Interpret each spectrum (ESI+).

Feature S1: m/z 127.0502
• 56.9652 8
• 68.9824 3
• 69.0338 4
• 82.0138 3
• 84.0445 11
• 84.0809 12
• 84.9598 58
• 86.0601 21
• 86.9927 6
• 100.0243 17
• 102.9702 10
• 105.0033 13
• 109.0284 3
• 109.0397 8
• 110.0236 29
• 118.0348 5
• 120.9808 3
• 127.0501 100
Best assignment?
[M+H]+ of C5H6N2O2, probably Thymine, Cc1cnc(O)nc1O. Eluted at 23 s.

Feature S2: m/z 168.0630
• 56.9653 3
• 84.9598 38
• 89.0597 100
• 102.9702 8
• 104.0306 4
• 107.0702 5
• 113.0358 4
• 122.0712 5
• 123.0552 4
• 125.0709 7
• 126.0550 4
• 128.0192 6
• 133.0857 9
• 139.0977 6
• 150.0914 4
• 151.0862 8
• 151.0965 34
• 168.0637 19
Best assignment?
Likely formula C6H11NO3 ([M+Na]+, ion C6H11NNaO3+). This scan alone may not settle the call. Estimated probability 0.72. Eluted at 23 s.
Peaks: 89.0597 = C4H9O2+; 168.0637 = precursor

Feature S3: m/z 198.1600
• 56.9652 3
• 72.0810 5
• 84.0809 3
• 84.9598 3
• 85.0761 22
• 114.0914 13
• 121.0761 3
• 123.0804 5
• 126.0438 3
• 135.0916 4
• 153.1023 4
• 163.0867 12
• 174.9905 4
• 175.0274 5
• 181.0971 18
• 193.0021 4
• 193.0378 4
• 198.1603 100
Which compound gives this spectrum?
Likely formula C10H19N3O ([M+H]+, ion C10H20N3O+). This scan alone may not settle the call. Estimated probability 0.72. Eluted at 24 s.
Ranked candidates for C10H19N3O [M+H]+: 10% 1-piperazin-1-ylpiperidine-2-carbaldehyde, O=CC1CCCCN1N1CCNCC1; 90% none of these
Peaks: 72.0810 = C4H10N+; 84.0809 = C5H10N+; 85.0761 = C4H9N2+; 114.0914 = C6H12NO+; 121.0761 = C7H9N2+; 123.0804 = C8H11O+; 135.0916 = C8H11N2+; 153.1023 = C8H13N2O+; 198.1603 = precursor

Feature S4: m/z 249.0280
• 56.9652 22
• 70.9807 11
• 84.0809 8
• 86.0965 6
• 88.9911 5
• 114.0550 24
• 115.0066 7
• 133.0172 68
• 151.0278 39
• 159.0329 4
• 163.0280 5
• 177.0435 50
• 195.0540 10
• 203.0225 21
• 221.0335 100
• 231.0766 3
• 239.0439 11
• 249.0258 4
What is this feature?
Reads as calcium adduct ion (CaC7H13O7+). Estimated probability 0.90. Eluted at 24 s.

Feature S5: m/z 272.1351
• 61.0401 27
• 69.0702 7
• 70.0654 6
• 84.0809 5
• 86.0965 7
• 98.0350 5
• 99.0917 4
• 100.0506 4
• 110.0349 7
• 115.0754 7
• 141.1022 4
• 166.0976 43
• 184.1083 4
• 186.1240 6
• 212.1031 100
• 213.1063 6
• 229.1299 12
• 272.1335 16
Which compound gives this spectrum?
Likely formula C10H17N5O4 ([M+H]+, ion C10H18N5O4+). Likely class: Carboxylic acids and derivatives. Estimated probability 0.87. Eluted at 25 s.
Peaks: 69.0702 = C5H9+; 70.0654 = C4H8N+; 84.0809 = C5H10N+; 86.0965 = C5H12N+; 98.0350 = C3H4N3O+; 99.0917 = C5H11N2+; 110.0349 = C4H4N3O+; 115.0754 = C6H11O2+; 166.0976 = C8H12N3O+; 184.1083 = C8H14N3O2+; 186.1240 = C8H16N3O2+; 212.1031 = C9H14N3O3+; 229.1299 = C9H17N4O3+; 272.1335 = precursor

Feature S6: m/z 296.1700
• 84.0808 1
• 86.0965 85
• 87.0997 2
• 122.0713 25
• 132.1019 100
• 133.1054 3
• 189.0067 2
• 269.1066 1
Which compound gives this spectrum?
Ion formula probably C12H26NO7+. Estimated probability 0.65. Eluted at 25 s.
Peaks: 86.0965 = C5H12N+; 132.1019 = C6H14NO2+

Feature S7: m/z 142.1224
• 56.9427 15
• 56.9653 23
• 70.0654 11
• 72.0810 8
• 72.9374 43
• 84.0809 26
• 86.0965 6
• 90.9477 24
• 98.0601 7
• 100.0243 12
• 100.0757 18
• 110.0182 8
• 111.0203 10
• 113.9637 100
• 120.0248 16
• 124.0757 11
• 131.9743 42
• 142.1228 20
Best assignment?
Reads as inorganic or metal-containing ion. Estimated probability 0.80. Eluted at 25 s.

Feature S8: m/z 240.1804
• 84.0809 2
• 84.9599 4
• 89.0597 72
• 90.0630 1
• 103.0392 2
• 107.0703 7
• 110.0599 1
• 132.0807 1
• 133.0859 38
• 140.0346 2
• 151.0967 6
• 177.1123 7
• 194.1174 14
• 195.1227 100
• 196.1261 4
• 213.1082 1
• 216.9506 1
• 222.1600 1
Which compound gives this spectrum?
[M+NH4]+ of C10H22O5, probably 3,6,9,12-Tetraoxatetradecan-1-ol, CCOCCOCCOCCOCCO. Likely class: Organooxygen compounds. Estimated probability 0.72. Eluted at 26 s.
Ranked candidates for C10H22O5 [M+NH4]+: 72% 3,6,9,12-Tetraoxatetradecan-1-ol, CCOCCOCCOCCOCCO; 28% none of these
Peaks: 89.0597 = C4H9O2+; 107.0703 = C4H11O3+ (*OCCOCCO); 151.0967 = C6H15O4+ (*OCCOCCOCCO); 177.1123 = C8H17O4+; 195.1227 = C8H19O5+

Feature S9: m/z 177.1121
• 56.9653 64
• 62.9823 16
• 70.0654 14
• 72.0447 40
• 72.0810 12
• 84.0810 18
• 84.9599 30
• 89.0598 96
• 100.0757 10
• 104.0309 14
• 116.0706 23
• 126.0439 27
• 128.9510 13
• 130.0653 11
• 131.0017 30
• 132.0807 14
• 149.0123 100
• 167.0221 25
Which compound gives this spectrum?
The ion at 89.0598 would be the monomer if this is a proton-bound dimer. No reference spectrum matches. No confident formula. By mass alone: 132.0807 C9H10N+, 130.0653 C9H8N+, 116.0706 C5H10NO2+, 100.0757 C5H10NO+, 89.0598 C4H9O2+, 84.0810 C5H10N+, 72.0810 C4H10N+, 70.0654 C4H8N+. Commonly read as 89.0598 (polyethylene glycol unit), 84.0810 (lysine or pipecolate immonium), though other structures fit. Eluted at 27 s.

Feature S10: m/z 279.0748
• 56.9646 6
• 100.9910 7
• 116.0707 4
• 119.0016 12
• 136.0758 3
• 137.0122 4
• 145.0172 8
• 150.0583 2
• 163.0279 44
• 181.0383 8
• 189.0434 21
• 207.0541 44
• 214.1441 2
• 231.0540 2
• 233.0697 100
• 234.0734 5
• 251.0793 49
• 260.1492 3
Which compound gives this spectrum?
Reads as metal adduct ion. Estimated probability 0.60. Eluted at 27 s.

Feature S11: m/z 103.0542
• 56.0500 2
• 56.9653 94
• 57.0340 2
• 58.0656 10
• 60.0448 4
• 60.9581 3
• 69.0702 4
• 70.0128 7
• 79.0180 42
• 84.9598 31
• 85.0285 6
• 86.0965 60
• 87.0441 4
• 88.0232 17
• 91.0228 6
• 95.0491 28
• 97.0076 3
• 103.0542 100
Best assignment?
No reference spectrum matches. No confident formula. Eluted at 28 s.

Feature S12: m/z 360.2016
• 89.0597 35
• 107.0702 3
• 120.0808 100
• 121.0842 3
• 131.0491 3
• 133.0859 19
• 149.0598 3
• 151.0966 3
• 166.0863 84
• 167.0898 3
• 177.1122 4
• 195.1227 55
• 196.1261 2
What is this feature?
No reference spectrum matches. Ranked ion formulas (unconfirmed): C17H30NO7+ 0.88. Under C17H30NO7+: fragment formulas: 195.1227 C8H19O5+, 166.0863 C9H12NO2+, 89.0597 C4H9O2+. Eluted at 28 s.

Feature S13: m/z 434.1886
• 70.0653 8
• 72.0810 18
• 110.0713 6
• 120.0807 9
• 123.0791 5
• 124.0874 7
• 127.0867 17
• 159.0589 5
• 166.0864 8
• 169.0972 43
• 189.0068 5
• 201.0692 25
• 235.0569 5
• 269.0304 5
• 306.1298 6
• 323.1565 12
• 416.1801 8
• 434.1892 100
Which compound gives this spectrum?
Likely formula C17H31N5O4S2 ([M+H]+, ion C17H32N5O4S2+). Likely class: Carboxylic acids and derivatives. Estimated probability 0.84. Eluted at 28 s.
Peaks: 70.0653 = C4H8N+; 72.0810 = C4H10N+; 110.0713 = C5H8N3+; 120.0807 = C8H10N+; 123.0791 = C6H9N3+•; 124.0874 = C6H10N3+; 127.0867 = C6H11N2O+; 159.0589 = C6H11N2OS+; 166.0864 = C9H12NO2+; 169.0972 = C8H13N2O2+; 189.0068 = C4H5N4O3S+; 306.1298 = C12H24N3O2S2+; 323.1565 = C12H27N4O2S2+; 416.1801 = C17H30N5O3S2+; 434.1892 = precursor

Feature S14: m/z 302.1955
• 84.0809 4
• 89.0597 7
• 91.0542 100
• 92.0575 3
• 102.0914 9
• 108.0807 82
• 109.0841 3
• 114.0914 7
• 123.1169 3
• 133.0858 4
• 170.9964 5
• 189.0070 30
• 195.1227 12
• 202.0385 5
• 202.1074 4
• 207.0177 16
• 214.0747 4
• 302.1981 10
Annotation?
Ion formula probably C15H28NO5+. Estimated probability 0.61. Eluted at 28 s.
Ranked candidates for C15H24O5 [M+NH4]+: 10% 2-[2-[2-(2-phenylmethoxyethoxy)ethoxy]ethoxy]ethanol, OCCOCCOCCOCCOCc1ccccc1; 8% 6,6-dimethoxy-1-phenylmethoxyhexane-2,4-diol, COC(CC(O)CC(O)COCc1ccccc1)OC; 82% none of these
Peaks: 89.0597 = C4H9O2+; 91.0542 = C7H7+; 102.0914 = C5H12NO+; 108.0807 = C7H10N+; 114.0914 = C6H12NO+; 195.1227 = C8H19O5+; 202.1074 = C9H16NO4+; 302.1981 = precursor

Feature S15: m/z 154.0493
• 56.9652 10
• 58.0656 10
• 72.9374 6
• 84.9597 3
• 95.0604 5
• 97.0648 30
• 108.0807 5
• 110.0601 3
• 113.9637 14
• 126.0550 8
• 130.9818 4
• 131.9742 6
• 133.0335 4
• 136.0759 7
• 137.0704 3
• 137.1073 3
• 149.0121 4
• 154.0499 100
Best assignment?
Ion formula probably C7H8NO3+. Eluted at 30 s.

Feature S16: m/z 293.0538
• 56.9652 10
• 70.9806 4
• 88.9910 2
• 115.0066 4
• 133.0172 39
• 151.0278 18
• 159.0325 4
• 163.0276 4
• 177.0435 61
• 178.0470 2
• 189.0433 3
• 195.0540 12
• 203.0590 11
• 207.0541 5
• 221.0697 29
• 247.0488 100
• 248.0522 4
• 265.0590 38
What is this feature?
Reads as calcium adduct ion (CaC9H17O8+). Estimated probability 0.74. Eluted at 30 s.

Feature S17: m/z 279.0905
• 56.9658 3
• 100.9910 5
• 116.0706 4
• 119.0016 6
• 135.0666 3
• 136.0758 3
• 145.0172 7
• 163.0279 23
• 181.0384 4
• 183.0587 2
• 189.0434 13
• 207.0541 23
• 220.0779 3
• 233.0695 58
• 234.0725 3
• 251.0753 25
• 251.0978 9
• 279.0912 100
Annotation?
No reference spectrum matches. No confident formula. By mass alone: 136.0758 C8H10NO+. Eluted at 30 s.

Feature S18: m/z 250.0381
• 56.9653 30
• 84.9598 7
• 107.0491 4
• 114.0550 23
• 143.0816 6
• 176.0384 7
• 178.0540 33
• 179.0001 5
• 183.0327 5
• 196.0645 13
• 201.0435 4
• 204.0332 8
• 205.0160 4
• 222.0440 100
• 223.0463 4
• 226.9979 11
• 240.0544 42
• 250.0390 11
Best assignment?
Reads as calcium adduct ion (CaC10H12NO4+). Estimated probability 0.94. Eluted at 31 s.

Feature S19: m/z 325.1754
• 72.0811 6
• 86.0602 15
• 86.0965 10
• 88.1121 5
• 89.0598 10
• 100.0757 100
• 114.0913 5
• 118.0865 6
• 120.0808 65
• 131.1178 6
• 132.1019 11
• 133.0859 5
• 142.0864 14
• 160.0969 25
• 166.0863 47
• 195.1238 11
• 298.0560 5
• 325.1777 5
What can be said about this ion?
Likely formula C16H24N2O5 ([M+H]+, ion C16H25N2O5+). This scan alone may not settle the call. Estimated probability 0.75. Eluted at 32 s.
Peaks: 72.0811 = C4H10N+; 86.0602 = C4H8NO+; 86.0965 = C5H12N+; 88.1121 = C5H14N+; 89.0598 = C4H9O2+; 100.0757 = C5H10NO+; 114.0913 = C6H12NO+; 118.0865 = C5H12NO2+; 120.0808 = C8H10N+; 131.1178 = C6H15N2O+; 132.1019 = C6H14NO2+; 142.0864 = C7H12NO2+; 160.0969 = C7H14NO3+; 166.0863 = C9H12NO2+; 325.1777 = precursor

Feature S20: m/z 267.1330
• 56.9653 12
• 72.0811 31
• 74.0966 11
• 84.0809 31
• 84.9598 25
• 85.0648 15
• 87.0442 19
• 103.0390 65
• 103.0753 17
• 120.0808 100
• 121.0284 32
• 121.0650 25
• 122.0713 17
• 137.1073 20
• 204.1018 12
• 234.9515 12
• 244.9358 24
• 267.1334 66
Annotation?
Tentatively H-Thr-Phe-OH, CC(O)C(N)C(=O)NC(Cc1ccccc1)C(=O)O or a related isomer (C13H18N2O4, [M+H]+). This scan alone may not settle the call. Estimated probability 0.52. Eluted at 32 s.
Ranked candidates for C13H18N2O4 [M+H]+: 52% H-Thr-Phe-OH, CC(O)C(N)C(=O)NC(Cc1ccccc1)C(=O)O; 48% none of these
Peaks: 72.0811 = C4H10N+; 74.0966 = C4H12N+; 84.0809 = C5H10N+; 85.0648 = C5H9O+; 87.0442 = C4H7O2+; 103.0390 = C4H7O3+; 103.0753 = C5H11O2+; 120.0808 = C8H10N+; 121.0284 = C7H5O2+; 121.0650 = C8H9O+; 137.1073 = C8H13N2+; 204.1018 = C12H14NO2+; 267.1334 = precursor

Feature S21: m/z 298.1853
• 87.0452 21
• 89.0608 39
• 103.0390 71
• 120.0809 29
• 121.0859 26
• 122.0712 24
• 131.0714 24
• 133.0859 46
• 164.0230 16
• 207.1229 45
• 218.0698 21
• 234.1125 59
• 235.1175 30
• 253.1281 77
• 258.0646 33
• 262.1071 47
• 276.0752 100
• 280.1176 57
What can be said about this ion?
The ion is C12H28NO7+. This scan alone may not settle the call. Eluted at 32 s.

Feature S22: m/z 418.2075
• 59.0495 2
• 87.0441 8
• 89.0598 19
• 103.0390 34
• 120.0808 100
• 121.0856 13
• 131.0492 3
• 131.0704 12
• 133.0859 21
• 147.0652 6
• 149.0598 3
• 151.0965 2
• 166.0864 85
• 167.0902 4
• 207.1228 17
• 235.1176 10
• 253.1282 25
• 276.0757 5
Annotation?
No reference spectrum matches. Ranked ion formulas (unconfirmed): C19H32NO9+ 0.80. Top candidate: [M+NH4]+ of C19H28O9. Under C19H32NO9+: fragment formulas: 253.1282 C10H21O7+, 235.1176 C10H19O6+, 207.1228 C9H19O5+, 166.0864 C9H12NO2+, 147.0652 C6H11O4+, 131.0704 C6H11O3+, 103.0390 C4H7O3+, 89.0598 C4H9O2+, 87.0441 C4H7O2+. Eluted at 32 s.

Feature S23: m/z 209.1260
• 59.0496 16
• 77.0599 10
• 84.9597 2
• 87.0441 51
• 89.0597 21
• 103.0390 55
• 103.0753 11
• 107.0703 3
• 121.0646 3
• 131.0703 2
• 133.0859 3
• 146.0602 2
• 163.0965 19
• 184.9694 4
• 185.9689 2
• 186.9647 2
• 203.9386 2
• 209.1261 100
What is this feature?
Ion formula probably C9H18N2NaO2+. Estimated probability 0.59. Eluted at 34 s.
Peaks: 59.0496 = C3H7O+; 77.0599 = C3H9O2+; 87.0441 = C4H7O2+; 103.0753 = C5H11O2+; 121.0646 = C8H9O+; 209.1261 = precursor

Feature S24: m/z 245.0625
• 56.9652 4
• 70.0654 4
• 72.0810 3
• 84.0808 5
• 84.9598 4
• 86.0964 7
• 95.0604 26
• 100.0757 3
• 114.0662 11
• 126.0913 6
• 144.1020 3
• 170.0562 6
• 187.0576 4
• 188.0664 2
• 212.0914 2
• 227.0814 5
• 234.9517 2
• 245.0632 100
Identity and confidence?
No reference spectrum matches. No confident formula. By mass alone: 114.0662 C4H8N3O+. Eluted at 34 s.

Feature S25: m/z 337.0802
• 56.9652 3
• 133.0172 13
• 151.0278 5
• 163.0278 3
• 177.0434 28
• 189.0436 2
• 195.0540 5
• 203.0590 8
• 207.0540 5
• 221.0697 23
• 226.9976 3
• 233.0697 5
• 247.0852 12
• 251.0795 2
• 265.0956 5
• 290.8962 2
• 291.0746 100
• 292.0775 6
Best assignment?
Reads as metal adduct ion. Estimated probability 0.57. Eluted at 34 s.

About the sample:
Organism: Homo sapiens
Acquired on: Q Exactive
Study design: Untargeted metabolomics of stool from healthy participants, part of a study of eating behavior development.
Clinical group: healthy
Extract: ethanol-water (9:1)
Material: stool
Method: C18 RP-UHPLC, Q Exactive, positive mode
Dataset: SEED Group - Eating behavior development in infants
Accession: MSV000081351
